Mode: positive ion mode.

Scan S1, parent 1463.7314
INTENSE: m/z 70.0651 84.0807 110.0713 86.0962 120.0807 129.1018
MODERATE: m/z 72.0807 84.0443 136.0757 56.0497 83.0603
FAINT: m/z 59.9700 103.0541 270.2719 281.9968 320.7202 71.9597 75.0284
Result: Fragments with one fitting formula: 136.0757 C8H10NO+, 129.1018 C6H13N2O+, 120.0807 C8H10N+, 110.0713 C5H8N3+, 103.0541 C8H7+, 86.0962 C5H12N+, 84.0807 C5H10N+, 84.0443 C4H6NO+, 83.0603 C4H7N2+, 72.0807 C4H10N+, 70.0651 C4H8N+, 56.0497 C3H6N+. Retention 364 s.

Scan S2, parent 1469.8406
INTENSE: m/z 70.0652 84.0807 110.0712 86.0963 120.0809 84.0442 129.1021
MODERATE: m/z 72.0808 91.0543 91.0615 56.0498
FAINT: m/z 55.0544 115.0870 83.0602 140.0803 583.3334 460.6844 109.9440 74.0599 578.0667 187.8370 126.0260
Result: Fragments with one fitting formula: 129.1021 C6H13N2O+, 120.0809 C8H10N+, 115.0870 C5H11N2O+, 110.0712 C5H8N3+, 91.0543 C7H7+, 86.0963 C5H12N+, 84.0807 C5H10N+, 84.0442 C4H6NO+, 83.0602 C4H7N2+, 74.0599 C3H8NO+, 72.0808 C4H10N+, 70.0652 C4H8N+, 56.0498 C3H6N+, 55.0544 C4H7+. Retention 347 s.

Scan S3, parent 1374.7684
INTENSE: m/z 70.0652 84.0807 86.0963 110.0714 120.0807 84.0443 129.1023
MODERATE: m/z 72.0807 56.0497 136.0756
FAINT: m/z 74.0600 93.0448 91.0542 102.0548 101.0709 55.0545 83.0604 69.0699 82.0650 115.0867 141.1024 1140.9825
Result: Fragments with one fitting formula: 141.1024 C7H13N2O+, 136.0756 C8H10NO+, 129.1023 C6H13N2O+, 120.0807 C8H10N+, 115.0867 C5H11N2O+, 110.0714 C5H8N3+, 102.0548 C4H8NO2+, 101.0709 C4H9N2O+, 93.0448 C5H5N2+, 91.0542 C7H7+, 86.0963 C5H12N+, 84.0807 C5H10N+, 84.0443 C4H6NO+, 83.0604 C4H7N2+, 82.0650 C5H8N+, 74.0600 C3H8NO+, 72.0807 C4H10N+, 70.0652 C4H8N+, 69.0699 C5H9+, 56.0497 C3H6N+, 55.0545 C4H7+. Retention 369 s.

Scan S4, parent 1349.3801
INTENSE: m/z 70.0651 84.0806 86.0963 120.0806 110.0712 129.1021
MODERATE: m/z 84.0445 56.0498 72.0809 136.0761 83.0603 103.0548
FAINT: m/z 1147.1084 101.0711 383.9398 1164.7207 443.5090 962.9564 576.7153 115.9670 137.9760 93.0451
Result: Fragments with one fitting formula: 136.0761 C8H10NO+, 129.1021 C6H13N2O+, 120.0806 C8H10N+, 110.0712 C5H8N3+, 101.0711 C4H9N2O+, 93.0451 C5H5N2+, 86.0963 C5H12N+, 84.0806 C5H10N+, 84.0445 C4H6NO+, 83.0603 C4H7N2+, 72.0809 C4H10N+, 70.0651 C4H8N+, 56.0498 C3H6N+. Retention 357 s.

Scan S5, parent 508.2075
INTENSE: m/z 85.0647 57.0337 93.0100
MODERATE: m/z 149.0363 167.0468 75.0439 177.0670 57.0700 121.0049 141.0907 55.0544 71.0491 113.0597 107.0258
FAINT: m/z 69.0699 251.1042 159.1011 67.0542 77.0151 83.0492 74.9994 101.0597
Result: Fragments with one fitting formula: 159.1011 C8H15O3+, 141.0907 C8H13O2+, 113.0597 C6H9O2+, 85.0647 C5H9O+, 83.0492 C5H7O+, 75.0439 C3H7O2+, 71.0491 C4H7O+, 69.0699 C5H9+, 67.0542 C5H7+, 57.0700 C4H9+, 57.0337 C3H5O+, 55.0544 C4H7+. Retention 344 s.

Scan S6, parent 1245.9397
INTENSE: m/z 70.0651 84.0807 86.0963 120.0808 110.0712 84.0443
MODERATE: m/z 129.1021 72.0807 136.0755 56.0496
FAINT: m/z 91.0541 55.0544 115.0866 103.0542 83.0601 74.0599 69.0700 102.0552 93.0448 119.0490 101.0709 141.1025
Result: Fragments with one fitting formula: 136.0755 C8H10NO+, 129.1021 C6H13N2O+, 120.0808 C8H10N+, 115.0866 C5H11N2O+, 110.0712 C5H8N3+, 103.0542 C8H7+, 102.0552 C4H8NO2+, 101.0709 C4H9N2O+, 93.0448 C5H5N2+, 91.0541 C7H7+, 86.0963 C5H12N+, 84.0807 C5H10N+, 84.0443 C4H6NO+, 83.0601 C4H7N2+, 74.0599 C3H8NO+, 72.0807 C4H10N+, 70.0651 C4H8N+, 69.0700 C5H9+, 56.0496 C3H6N+, 55.0544 C4H7+. Retention 338 s.

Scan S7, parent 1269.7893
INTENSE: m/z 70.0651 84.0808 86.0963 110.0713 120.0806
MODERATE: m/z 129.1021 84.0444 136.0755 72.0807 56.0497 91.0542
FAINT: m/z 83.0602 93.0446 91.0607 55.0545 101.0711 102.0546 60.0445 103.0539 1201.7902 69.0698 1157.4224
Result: Fragments with one fitting formula: 136.0755 C8H10NO+, 129.1021 C6H13N2O+, 120.0806 C8H10N+, 110.0713 C5H8N3+, 103.0539 C8H7+, 102.0546 C4H8NO2+, 101.0711 C4H9N2O+, 93.0446 C5H5N2+, 91.0542 C7H7+, 86.0963 C5H12N+, 84.0808 C5H10N+, 84.0444 C4H6NO+, 83.0602 C4H7N2+, 72.0807 C4H10N+, 70.0651 C4H8N+, 69.0698 C5H9+, 60.0445 C2H6NO+, 56.0497 C3H6N+, 55.0545 C4H7+. Retention 361 s.

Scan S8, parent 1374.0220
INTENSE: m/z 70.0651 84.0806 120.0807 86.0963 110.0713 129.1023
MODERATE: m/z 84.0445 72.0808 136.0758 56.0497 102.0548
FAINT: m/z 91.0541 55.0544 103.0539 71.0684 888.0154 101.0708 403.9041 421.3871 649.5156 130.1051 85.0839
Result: Fragments with one fitting formula: 136.0758 C8H10NO+, 129.1023 C6H13N2O+, 120.0807 C8H10N+, 110.0713 C5H8N3+, 103.0539 C8H7+, 102.0548 C4H8NO2+, 101.0708 C4H9N2O+, 91.0541 C7H7+, 86.0963 C5H12N+, 84.0806 C5H10N+, 84.0445 C4H6NO+, 72.0808 C4H10N+, 70.0651 C4H8N+, 56.0497 C3H6N+, 55.0544 C4H7+. Retention 368 s.

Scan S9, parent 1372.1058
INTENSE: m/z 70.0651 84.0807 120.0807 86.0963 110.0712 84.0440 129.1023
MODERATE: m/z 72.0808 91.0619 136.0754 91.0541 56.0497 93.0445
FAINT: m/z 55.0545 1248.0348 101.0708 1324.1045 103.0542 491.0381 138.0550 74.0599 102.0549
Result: Fragments with one fitting formula: 138.0550 C7H8NO2+, 136.0754 C8H10NO+, 129.1023 C6H13N2O+, 120.0807 C8H10N+, 110.0712 C5H8N3+, 103.0542 C8H7+, 102.0549 C4H8NO2+, 101.0708 C4H9N2O+, 93.0445 C5H5N2+, 91.0541 C7H7+, 86.0963 C5H12N+, 84.0807 C5H10N+, 84.0440 C4H6NO+, 74.0599 C3H8NO+, 72.0808 C4H10N+, 70.0651 C4H8N+, 56.0497 C3H6N+, 55.0545 C4H7+. Retention 335 s.

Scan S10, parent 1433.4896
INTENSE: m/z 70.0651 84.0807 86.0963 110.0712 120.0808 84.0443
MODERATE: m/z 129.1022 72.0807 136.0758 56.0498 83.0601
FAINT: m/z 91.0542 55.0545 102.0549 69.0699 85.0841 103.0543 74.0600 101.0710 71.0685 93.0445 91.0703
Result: Fragments with one fitting formula: 136.0758 C8H10NO+, 129.1022 C6H13N2O+, 120.0808 C8H10N+, 110.0712 C5H8N3+, 102.0549 C4H8NO2+, 91.0542 C7H7+, 86.0963 C5H12N+, 84.0807 C5H10N+, 84.0443 C4H6NO+, 83.0601 C4H7N2+, 72.0807 C4H10N+, 70.0651 C4H8N+, 69.0699 C5H9+, 56.0498 C3H6N+, 55.0545 C4H7+. Retention 339 s.

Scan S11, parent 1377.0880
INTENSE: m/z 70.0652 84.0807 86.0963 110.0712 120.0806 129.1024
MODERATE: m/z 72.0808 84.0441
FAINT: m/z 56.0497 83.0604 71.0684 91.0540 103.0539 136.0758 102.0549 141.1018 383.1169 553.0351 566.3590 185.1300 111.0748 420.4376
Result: Fragments with one fitting formula: 141.1018 C7H13N2O+, 136.0758 C8H10NO+, 129.1024 C6H13N2O+, 120.0806 C8H10N+, 110.0712 C5H8N3+, 103.0539 C8H7+, 102.0549 C4H8NO2+, 91.0540 C7H7+, 86.0963 C5H12N+, 84.0807 C5H10N+, 84.0441 C4H6NO+, 83.0604 C4H7N2+, 72.0808 C4H10N+, 70.0652 C4H8N+, 56.0497 C3H6N+. Retention 354 s.

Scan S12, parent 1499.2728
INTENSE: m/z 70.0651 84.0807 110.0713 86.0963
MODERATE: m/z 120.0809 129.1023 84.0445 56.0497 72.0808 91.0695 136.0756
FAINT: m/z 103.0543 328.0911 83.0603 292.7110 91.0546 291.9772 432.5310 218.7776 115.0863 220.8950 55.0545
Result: Fragments with one fitting formula: 136.0756 C8H10NO+, 129.1023 C6H13N2O+, 120.0809 C8H10N+, 115.0863 C5H11N2O+, 110.0713 C5H8N3+, 103.0543 C8H7+, 91.0546 C7H7+, 86.0963 C5H12N+, 84.0807 C5H10N+, 84.0445 C4H6NO+, 83.0603 C4H7N2+, 72.0808 C4H10N+, 70.0651 C4H8N+, 56.0497 C3H6N+. Retention 346 s.

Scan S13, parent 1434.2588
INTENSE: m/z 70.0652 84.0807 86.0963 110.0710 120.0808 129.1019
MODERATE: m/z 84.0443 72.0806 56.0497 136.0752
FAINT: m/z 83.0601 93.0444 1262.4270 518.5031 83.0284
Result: Fragments with one fitting formula: 136.0752 C8H10NO+, 129.1019 C6H13N2O+, 120.0808 C8H10N+, 110.0710 C5H8N3+, 93.0444 C5H5N2+, 86.0963 C5H12N+, 84.0807 C5H10N+, 84.0443 C4H6NO+, 83.0601 C4H7N2+, 72.0806 C4H10N+, 70.0652 C4H8N+, 56.0497 C3H6N+. Retention 361 s.

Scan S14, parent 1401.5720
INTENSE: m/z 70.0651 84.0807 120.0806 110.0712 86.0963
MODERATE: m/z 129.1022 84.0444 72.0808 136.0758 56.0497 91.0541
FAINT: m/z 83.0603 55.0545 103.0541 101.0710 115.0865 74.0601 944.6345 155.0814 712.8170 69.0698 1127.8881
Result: Fragments with one fitting formula: 136.0758 C8H10NO+, 129.1022 C6H13N2O+, 120.0806 C8H10N+, 115.0865 C5H11N2O+, 110.0712 C5H8N3+, 103.0541 C8H7+, 101.0710 C4H9N2O+, 91.0541 C7H7+, 86.0963 C5H12N+, 84.0807 C5H10N+, 84.0444 C4H6NO+, 83.0603 C4H7N2+, 72.0808 C4H10N+, 70.0651 C4H8N+, 56.0497 C3H6N+, 55.0545 C4H7+. Retention 360 s.

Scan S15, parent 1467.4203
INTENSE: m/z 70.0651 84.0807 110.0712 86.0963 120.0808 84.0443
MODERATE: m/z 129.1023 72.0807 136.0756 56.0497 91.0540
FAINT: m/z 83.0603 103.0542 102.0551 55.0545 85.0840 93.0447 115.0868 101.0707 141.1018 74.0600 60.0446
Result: Fragments with one fitting formula: 136.0756 C8H10NO+, 129.1023 C6H13N2O+, 120.0808 C8H10N+, 115.0868 C5H11N2O+, 110.0712 C5H8N3+, 103.0542 C8H7+, 102.0551 C4H8NO2+, 101.0707 C4H9N2O+, 93.0447 C5H5N2+, 91.0540 C7H7+, 86.0963 C5H12N+, 84.0807 C5H10N+, 84.0443 C4H6NO+, 83.0603 C4H7N2+, 72.0807 C4H10N+, 70.0651 C4H8N+, 56.0497 C3H6N+, 55.0545 C4H7+. Retention 369 s.

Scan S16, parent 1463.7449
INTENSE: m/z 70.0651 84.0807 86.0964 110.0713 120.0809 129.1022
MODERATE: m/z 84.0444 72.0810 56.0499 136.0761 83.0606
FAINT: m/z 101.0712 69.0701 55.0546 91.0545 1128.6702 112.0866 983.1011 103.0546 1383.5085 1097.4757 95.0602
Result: Fragments with one fitting formula: 136.0761 C8H10NO+, 129.1022 C6H13N2O+, 120.0809 C8H10N+, 112.0866 C5H10N3+, 110.0713 C5H8N3+, 103.0546 C8H7+, 101.0712 C4H9N2O+, 91.0545 C7H7+, 86.0964 C5H12N+, 84.0807 C5H10N+, 84.0444 C4H6NO+, 83.0606 C4H7N2+, 72.0810 C4H10N+, 70.0651 C4H8N+, 69.0701 C5H9+, 56.0499 C3H6N+, 55.0546 C4H7+. Retention 341 s.

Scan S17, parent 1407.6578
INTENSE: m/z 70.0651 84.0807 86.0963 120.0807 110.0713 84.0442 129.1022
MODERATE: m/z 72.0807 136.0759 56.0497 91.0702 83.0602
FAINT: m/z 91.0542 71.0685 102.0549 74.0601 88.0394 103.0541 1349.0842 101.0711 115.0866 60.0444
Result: Fragments with one fitting formula: 136.0759 C8H10NO+, 129.1022 C6H13N2O+, 120.0807 C8H10N+, 115.0866 C5H11N2O+, 110.0713 C5H8N3+, 103.0541 C8H7+, 102.0549 C4H8NO2+, 101.0711 C4H9N2O+, 91.0542 C7H7+, 88.0394 C3H6NO2+, 86.0963 C5H12N+, 84.0807 C5H10N+, 84.0442 C4H6NO+, 83.0602 C4H7N2+, 74.0601 C3H8NO+, 72.0807 C4H10N+, 70.0651 C4H8N+, 60.0444 C2H6NO+, 56.0497 C3H6N+. Retention 341 s.

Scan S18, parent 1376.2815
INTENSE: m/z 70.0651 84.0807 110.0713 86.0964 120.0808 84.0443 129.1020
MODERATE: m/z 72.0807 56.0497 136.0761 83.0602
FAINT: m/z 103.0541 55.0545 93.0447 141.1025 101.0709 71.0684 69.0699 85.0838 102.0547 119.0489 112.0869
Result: Fragments with one fitting formula: 141.1025 C7H13N2O+, 129.1020 C6H13N2O+, 120.0808 C8H10N+, 110.0713 C5H8N3+, 103.0541 C8H7+, 101.0709 C4H9N2O+, 93.0447 C5H5N2+, 86.0964 C5H12N+, 84.0807 C5H10N+, 84.0443 C4H6NO+, 83.0602 C4H7N2+, 72.0807 C4H10N+, 70.0651 C4H8N+, 69.0699 C5H9+, 56.0497 C3H6N+, 55.0545 C4H7+. Retention 355 s.

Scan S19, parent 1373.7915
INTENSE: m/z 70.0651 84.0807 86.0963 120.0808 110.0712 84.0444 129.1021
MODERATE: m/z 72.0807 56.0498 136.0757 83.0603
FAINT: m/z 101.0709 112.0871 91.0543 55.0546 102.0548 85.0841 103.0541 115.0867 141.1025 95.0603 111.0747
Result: Fragments with one fitting formula: 136.0757 C8H10NO+, 129.1021 C6H13N2O+, 120.0808 C8H10N+, 112.0871 C5H10N3+, 110.0712 C5H8N3+, 103.0541 C8H7+, 102.0548 C4H8NO2+, 101.0709 C4H9N2O+, 91.0543 C7H7+, 86.0963 C5H12N+, 84.0807 C5H10N+, 84.0444 C4H6NO+, 83.0603 C4H7N2+, 72.0807 C4H10N+, 70.0651 C4H8N+, 56.0498 C3H6N+, 55.0546 C4H7+. Retention 369 s.

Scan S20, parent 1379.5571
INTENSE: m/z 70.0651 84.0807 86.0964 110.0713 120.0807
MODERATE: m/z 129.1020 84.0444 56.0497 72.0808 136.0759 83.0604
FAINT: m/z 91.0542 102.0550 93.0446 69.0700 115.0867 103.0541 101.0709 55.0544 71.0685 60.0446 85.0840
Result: Fragments with one fitting formula: 136.0759 C8H10NO+, 129.1020 C6H13N2O+, 120.0807 C8H10N+, 115.0867 C5H11N2O+, 110.0713 C5H8N3+, 103.0541 C8H7+, 102.0550 C4H8NO2+, 101.0709 C4H9N2O+, 93.0446 C5H5N2+, 91.0542 C7H7+, 86.0964 C5H12N+, 84.0807 C5H10N+, 84.0444 C4H6NO+, 83.0604 C4H7N2+, 72.0808 C4H10N+, 70.0651 C4H8N+, 69.0700 C5H9+, 56.0497 C3H6N+. Retention 332 s.

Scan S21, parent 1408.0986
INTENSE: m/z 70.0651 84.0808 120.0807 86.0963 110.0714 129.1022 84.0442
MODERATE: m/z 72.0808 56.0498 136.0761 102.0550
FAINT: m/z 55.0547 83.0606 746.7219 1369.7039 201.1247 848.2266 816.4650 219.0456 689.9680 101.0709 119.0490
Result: Fragments with one fitting formula: 129.1022 C6H13N2O+, 120.0807 C8H10N+, 110.0714 C5H8N3+, 102.0550 C4H8NO2+, 101.0709 C4H9N2O+, 86.0963 C5H12N+, 84.0808 C5H10N+, 84.0442 C4H6NO+, 83.0606 C4H7N2+, 72.0808 C4H10N+, 70.0651 C4H8N+, 56.0498 C3H6N+, 55.0547 C4H7+. Retention 369 s.

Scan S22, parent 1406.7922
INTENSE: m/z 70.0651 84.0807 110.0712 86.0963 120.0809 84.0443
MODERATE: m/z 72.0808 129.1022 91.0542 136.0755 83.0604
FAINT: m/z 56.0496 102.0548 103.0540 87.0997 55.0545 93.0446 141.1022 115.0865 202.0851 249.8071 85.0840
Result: Fragments with one fitting formula: 141.1022 C7H13N2O+, 136.0755 C8H10NO+, 129.1022 C6H13N2O+, 120.0809 C8H10N+, 115.0865 C5H11N2O+, 110.0712 C5H8N3+, 103.0540 C8H7+, 102.0548 C4H8NO2+, 93.0446 C5H5N2+, 91.0542 C7H7+, 86.0963 C5H12N+, 84.0807 C5H10N+, 84.0443 C4H6NO+, 83.0604 C4H7N2+, 72.0808 C4H10N+, 70.0651 C4H8N+, 56.0496 C3H6N+, 55.0545 C4H7+. Retention 348 s.

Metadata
Sample origin: Mus musculus
Acquired on: Q Exactive
Study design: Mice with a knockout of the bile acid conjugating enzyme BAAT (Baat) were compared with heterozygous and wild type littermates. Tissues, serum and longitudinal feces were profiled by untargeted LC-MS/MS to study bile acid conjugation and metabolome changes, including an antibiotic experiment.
Material: blood serum
Genotype: wild type
Extract: 70% methanol
Dataset: BAAT knockout mouse metabolome
Repository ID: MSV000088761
